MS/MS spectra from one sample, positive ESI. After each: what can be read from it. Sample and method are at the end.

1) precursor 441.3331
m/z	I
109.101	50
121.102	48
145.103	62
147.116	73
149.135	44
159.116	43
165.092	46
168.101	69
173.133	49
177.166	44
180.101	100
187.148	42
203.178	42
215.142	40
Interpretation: Tentative composition C29H45O3+. Possibly formed in the source. Retention time: 7.8 min.

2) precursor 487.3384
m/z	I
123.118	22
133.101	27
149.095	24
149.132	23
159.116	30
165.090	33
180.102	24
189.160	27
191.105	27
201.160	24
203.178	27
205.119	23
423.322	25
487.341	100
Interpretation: The ion is C30H47O5+. A better scan would help confirm this. Retention time: 7.7 min.

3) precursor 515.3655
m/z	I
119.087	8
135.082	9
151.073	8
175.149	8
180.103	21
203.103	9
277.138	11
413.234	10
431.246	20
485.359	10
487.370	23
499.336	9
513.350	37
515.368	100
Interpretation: Mass differences fit CO to 487.370. No confident formula. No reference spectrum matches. Retention time: 7.8 min.

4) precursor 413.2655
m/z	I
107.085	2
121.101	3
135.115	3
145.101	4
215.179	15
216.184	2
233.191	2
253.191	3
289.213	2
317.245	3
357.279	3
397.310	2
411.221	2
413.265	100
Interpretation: Likely formula C24H38O4 ([M+Na]+, ion C24H38NaO4+). Class: Steroids and steroid derivatives. Estimated probability 0.82. Retention time: 7.5 min.
Ranked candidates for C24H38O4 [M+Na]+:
47% Apocholic acid, CC(CCC(=O)O)C1CCC2=C3CCC4CC(O)CCC4(C)C3CC(O)C21C
4% 3beta,7beta-Dihydroxychol-5-en-24-oic Acid, CC(CCC(=O)O)C1CCC2C3C(O)C=C4CC(O)CCC4(C)C3CCC12C
3% 3beta,6beta-Dihydroxychol-4-en-24-oic Acid, CC(CCC(=O)O)C1CCC2C3CC(O)C4=CC(O)CCC4(C)C3CCC12C
46% other
Annotated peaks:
107.085 = C8H11+
121.101 = C9H13+
145.101 = C11H13+
215.179 = C16H23+ (C8H15NaO4 lost)
233.191 = C16H25O+ (C8H13NaO3 lost)
289.213 = C17H30NaO2+ (C7H8O2 lost)
317.245 = C19H34NaO2+ (C5H4O2 lost)
413.265 = C24H38NaO4+ (precursor)

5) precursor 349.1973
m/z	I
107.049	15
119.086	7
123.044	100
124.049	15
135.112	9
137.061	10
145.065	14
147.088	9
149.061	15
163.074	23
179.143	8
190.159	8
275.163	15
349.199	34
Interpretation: Fragments with one fitting formula: 135.112 C5H15N2O2+, 123.044 C7H7O2+, 119.086 C9H11+. No confident formula. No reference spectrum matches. Retention time: 8.1 min.

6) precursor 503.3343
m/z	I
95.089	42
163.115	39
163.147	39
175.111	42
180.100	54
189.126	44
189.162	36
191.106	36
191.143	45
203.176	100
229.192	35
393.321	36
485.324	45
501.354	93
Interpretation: Tentative composition C30H47O6+. Much of the strong signal is not assigned to this ion. Retention time: 7.8 min.

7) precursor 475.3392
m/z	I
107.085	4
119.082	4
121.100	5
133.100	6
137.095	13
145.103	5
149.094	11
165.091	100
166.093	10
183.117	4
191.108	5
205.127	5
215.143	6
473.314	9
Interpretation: Tentative composition C29H47O5+. Estimated probability 0.83. Retention time: 7.7 min.
Annotated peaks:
107.085 = C8H11+
121.100 = C9H13+
137.095 = C9H13O+
165.091 = C10H13O2+
183.117 = C14H15+
215.143 = C15H19O+

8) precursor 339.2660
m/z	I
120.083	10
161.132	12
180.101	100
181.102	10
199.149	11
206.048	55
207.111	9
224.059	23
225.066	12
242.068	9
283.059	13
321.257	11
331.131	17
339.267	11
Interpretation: Mass differences fit H2O to 321.257. Fragments with one fitting formula: 161.132 C12H17+. No confident formula. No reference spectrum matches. Retention time: 7.4 min.

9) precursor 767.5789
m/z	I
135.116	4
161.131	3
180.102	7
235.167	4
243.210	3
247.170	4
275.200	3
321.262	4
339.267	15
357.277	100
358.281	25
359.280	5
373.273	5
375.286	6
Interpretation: [M+H]+ of C48H78O7; a weak lead is CC(CCC(=O)OC1CCC2(C)C(CCC3C2CC(O)C2(C)C(C(C)CCC(=O)O)CCC32)C1)C1CCC2C3CCC4CC(O)CCC4(C)C3CC(O)C12C or something close to it. Class: Steroids and steroid derivatives. Estimated probability 0.52. Retention time: 7.4 min.
Ranked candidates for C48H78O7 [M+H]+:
12% CC(CCC(=O)OC1CCC2(C)C(C1)CC(O)C1C2CCC2(C)C(C(C)CCC(=O)O)CCC12)C1CCC2C3C(O)CC4CC(O)CCC4(C)C3CCC12C
8% CC(CCC(=O)OC1CCC2(C)C(CCC3C2CC(O)C2(C)C(C(C)CCC(=O)O)CCC32)C1)C1CCC2C3CCC4CC(O)CCC4(C)C3CC(O)C12C
3% CC(CCC(=O)O)C1CCC2C3C(O)CC4CC(OC(=O)CCC(C)C5CCC6C7CCC8CC(O)CCC8(C)C7CC(O)C56C)CCC4(C)C3CCC12C
3% CC(CCC(=O)OC1CCC2(C)C(C1)CC(O)C1C2CCC2(C)C(C(C)CCC(=O)O)CCC12)C1CCC2C3CC(O)C4CC(O)CCC4(C)C3CCC12C
3% CC(CCC(=O)OC1CC2CC(O)CCC2(C)C2CCC3(C)C(C(C)CCC(=O)O)CCC3C12)C1CCC2C3C(O)CC4CC(O)CCC4(C)C3CCC12C
71% other
Annotated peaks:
247.170 = C16H23O2+
321.262 = C17H37O5+
339.267 = C24H35O+
357.277 = C24H37O2+
373.273 = C24H37O3+

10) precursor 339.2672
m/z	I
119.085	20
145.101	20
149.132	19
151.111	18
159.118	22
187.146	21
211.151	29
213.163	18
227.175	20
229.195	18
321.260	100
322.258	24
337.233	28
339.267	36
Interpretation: Tentative composition C24H35O+. A better scan would help confirm this. Retention time: 7.9 min.

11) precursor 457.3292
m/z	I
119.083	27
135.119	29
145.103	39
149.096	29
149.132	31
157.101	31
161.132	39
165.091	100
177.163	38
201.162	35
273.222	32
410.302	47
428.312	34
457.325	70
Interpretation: Fragments with one fitting formula: 161.132 C12H17+, 157.101 C12H13+, 149.132 C11H17+. No confident formula. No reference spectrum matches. Retention time: 7.7 min.

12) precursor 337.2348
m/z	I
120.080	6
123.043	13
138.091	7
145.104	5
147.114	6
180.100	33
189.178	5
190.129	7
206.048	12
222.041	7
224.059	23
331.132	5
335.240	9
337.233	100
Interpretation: Fragments with one fitting formula: 120.080 C8H10N+. Often a marker: 120.080 (phenylalanine immonium); isomers are possible. No confident formula. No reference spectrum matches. Retention time: 7.7 min.

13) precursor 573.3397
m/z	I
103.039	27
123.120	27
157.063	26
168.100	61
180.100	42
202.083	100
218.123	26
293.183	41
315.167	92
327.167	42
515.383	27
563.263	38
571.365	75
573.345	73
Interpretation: Fragments with one fitting formula: 103.039 C4H7O3+. No confident formula. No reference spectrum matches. Retention time: 7.9 min.

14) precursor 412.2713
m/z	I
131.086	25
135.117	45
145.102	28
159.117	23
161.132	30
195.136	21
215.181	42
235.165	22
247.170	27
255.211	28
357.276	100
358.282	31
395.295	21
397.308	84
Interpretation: Fragments with one fitting formula: 161.132 C12H17+, 159.117 C12H15+, 145.102 C11H13+, 135.117 C10H15+, 131.086 C10H11+. No confident formula. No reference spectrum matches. Retention time: 8.0 min.

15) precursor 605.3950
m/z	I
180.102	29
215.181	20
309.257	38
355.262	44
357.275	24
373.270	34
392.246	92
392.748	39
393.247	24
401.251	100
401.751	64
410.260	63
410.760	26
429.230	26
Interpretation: No confident formula. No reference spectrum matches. Retention time: 7.5 min.

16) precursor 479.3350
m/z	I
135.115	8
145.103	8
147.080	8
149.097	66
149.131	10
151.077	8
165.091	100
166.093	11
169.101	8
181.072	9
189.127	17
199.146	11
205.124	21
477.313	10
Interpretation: Tentative composition C28H47O6+. Estimated probability 0.54. Retention time: 7.8 min.
Annotated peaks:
147.080 = C10H11O+
165.091 = C10H13O2+
169.101 = C13H13+
181.072 = C6H13O6+
189.127 = C13H17O+
205.124 = C13H17O2+

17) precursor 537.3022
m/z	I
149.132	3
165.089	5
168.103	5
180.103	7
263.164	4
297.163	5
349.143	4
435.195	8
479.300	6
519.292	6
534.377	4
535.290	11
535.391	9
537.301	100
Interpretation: Mass differences fit H2O to 519.292. Fragments with one fitting formula: 168.103 C9H14NO2+, 149.132 C11H17+. No confident formula. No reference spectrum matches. Retention time: 7.3 min.

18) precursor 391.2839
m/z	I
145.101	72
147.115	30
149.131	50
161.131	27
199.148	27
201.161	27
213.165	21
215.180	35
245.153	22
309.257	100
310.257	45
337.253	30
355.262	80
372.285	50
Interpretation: [M+H]+ of C24H38O4; best candidate, uncertain: 12-Ketolithocholic acid, CC(CCC(=O)O)C1CCC2C3CCC4CC(O)CCC4(C)C3CC(=O)C12C. Class: Steroids and steroid derivatives. A better scan would help confirm this. Estimated probability 0.52. Retention time: 8.1 min.
Ranked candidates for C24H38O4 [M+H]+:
52% 12-Ketolithocholic acid, CC(CCC(=O)O)C1CCC2C3CCC4CC(O)CCC4(C)C3CC(=O)C12C
5% CC(CC(O)C(=O)O)C1CCC2C3CCC4CCCCC4(C)C3CC(=O)C12C
4% 7beta-Hydroxy-12-oxo-5beta-cholan-24-oic Acid, CC(CCC(=O)O)C1CCC2C3C(O)CC4CCCCC4(C)C3CC(=O)C12C
39% other
Annotated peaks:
145.101 = C11H13+
199.148 = C15H19+ (C9H20O4 lost)
215.180 = C16H23+ (C8H16O4 lost)
245.153 = C16H21O2+ (C8H18O2 lost)
309.257 = C23H33+ (CH6O4 lost)
337.253 = C24H33O+ (3 H2O lost)
355.262 = C24H35O2+ (2 H2O lost)

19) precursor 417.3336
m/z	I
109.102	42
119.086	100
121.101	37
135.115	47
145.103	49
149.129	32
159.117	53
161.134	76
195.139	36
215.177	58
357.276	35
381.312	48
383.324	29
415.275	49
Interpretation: The ion is C27H45O3+. A better scan would help confirm this. Retention time: 7.8 min.

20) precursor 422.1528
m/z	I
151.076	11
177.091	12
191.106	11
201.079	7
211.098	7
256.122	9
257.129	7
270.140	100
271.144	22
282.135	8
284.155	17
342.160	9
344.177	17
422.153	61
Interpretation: [M+H]+ of C20H24FN3O4S; a weak lead is CC(C)c1nc(N(C)S(C)(=O)=O)nc(-c2ccc(F)cc2)c1C=CC1OCCO1 or something close to it. Estimated probability 0.52. Retention time: 8.1 min.
Annotated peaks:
191.106 = C12H15O2+
270.140 = C16H17FN3+ (C4H8O4S lost)
284.155 = C17H19FN3+ (C3H6O4S lost)
342.160 = C19H21FN3O2+ (CH4O2S lost)
344.177 = C19H23FN3O2+ (CH2O2S lost)
422.153 = C20H25FN3O4S+ (precursor)

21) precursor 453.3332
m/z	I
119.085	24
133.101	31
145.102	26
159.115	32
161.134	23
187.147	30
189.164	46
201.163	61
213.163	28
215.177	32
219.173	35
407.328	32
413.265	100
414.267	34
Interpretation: The ion is C30H45O3+. Retention time: 7.4 min.

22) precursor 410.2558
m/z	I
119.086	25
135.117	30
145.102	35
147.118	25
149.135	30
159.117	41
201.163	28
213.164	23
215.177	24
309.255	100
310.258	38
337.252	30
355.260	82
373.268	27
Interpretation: Fragments with one fitting formula: 159.117 C12H15+, 145.102 C11H13+, 135.117 C10H15+, 119.086 C9H11+. No confident formula. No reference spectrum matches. Retention time: 7.5 min.

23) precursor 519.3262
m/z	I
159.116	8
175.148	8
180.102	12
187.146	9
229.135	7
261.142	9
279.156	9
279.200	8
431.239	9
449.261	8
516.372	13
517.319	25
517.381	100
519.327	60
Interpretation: No confident formula. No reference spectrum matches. Retention time: 7.8 min.

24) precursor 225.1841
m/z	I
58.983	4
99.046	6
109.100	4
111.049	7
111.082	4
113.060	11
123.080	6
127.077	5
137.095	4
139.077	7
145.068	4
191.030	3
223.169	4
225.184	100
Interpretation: The ion is C14H25O2+. Retention time: 7.6 min.

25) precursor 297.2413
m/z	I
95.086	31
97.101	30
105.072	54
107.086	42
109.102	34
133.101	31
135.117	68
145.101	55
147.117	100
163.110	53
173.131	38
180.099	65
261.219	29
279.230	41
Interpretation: The ion is C18H33O3+. Much of the strong signal is not assigned to this ion. Retention time: 7.7 min.

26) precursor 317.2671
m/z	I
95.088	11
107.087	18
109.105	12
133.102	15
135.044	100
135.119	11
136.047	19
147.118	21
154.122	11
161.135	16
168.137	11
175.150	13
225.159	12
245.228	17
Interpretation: Tentative composition C18H37O4+. Much of the strong signal is not assigned to this ion. Retention time: 8.1 min.

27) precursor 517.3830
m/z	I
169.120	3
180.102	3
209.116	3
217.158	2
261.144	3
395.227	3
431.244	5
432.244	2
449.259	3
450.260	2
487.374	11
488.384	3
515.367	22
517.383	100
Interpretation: Mass differences fit CH2O to 487.374. Formula candidates: C27H53N2O7+, score 0.32. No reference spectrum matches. Retention time: 7.9 min.

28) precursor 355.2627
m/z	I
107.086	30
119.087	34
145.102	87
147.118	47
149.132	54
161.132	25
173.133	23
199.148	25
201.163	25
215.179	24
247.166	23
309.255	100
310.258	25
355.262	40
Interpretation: The ion is C24H35O2+. Possibly formed in the source. Estimated probability 1.00. Retention time: 7.4 min.
Annotated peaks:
107.086 = C8H11+
145.102 = C11H13+
147.118 = C11H15+
149.132 = C11H17+
161.132 = C12H17+ (C12H18O2 lost)
173.133 = C13H17+ (C11H18O2 lost)
199.148 = C15H19+ (C9H16O2 lost)
201.163 = C15H21+ (C9H14O2 lost)
215.179 = C16H23+ (C8H12O2 lost)
355.262 = C24H35O2+ (precursor)

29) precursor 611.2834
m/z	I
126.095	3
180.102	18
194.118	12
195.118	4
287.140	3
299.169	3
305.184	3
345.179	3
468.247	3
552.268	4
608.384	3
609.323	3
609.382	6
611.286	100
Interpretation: No confident formula. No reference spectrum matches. Retention time: 7.7 min.

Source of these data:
Organism: Homo sapiens
Mass spectrometer: maXis
Sample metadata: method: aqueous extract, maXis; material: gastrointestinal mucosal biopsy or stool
Study: Human dataset
Keywords: Human, Gastrointestinal tract
Repository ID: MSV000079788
